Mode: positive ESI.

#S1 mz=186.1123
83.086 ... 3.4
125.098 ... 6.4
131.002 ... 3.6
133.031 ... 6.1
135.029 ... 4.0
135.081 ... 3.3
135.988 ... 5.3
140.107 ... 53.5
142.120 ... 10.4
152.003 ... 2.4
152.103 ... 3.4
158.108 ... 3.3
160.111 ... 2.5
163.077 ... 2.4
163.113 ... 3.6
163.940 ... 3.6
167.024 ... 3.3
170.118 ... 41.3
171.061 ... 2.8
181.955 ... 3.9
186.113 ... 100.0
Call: Likely formula C9H15NO3 ([M+H]+, ion C9H16NO3+). It comes off at 3.8 min.

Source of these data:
Species: Mus musculus
Instrument: Bruker impact HD (Q-TOF)
Preparation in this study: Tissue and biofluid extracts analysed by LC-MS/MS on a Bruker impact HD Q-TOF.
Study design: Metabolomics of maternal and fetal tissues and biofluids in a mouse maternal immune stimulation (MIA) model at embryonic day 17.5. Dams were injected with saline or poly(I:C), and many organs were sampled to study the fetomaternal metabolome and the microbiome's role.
Sample metadata: material: fetal liver; time: embryonic day 17.5; treatment: poly(I:C) (maternal immune stimulation)
Project: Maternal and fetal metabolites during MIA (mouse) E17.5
Keywords: Microbiome, pregnancy, fetomaternal
